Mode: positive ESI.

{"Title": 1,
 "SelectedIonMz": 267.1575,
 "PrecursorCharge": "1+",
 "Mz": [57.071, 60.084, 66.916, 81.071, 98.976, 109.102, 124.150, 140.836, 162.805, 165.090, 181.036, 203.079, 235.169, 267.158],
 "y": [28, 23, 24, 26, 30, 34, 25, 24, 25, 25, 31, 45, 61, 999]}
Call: Ion formula probably C13H24NaO4+. Another ion of the same compound would help confirm this. Retention time: 14.4 min.

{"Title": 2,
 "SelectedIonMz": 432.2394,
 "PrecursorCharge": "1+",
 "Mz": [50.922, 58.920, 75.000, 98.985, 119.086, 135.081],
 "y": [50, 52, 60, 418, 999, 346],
 "label": ["", "", "", "", "C9H11+", "C9H11O+"]}
Call: Ion formula probably C24H34NO6+. Estimated probability 0.75. Retention time: 14.4 min.

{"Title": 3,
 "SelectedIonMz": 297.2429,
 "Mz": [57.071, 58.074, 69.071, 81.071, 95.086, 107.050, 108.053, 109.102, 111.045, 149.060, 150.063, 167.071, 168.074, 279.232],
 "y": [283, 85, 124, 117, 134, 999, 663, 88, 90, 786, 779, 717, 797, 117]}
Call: Ion C18H33O3+, likely [M+H]+ of C18H32O3; structure open. Much of the strong signal is not assigned to this ion. Retention time: 14.5 min.

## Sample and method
Organism or sample type: Pseudomonas frederiksbergensis
MS platform: Q Exactive
Preparation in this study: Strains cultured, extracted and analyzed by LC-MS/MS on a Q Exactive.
Strain: OS210
Project: Tiny Earth JGI strains Batch 1
Repository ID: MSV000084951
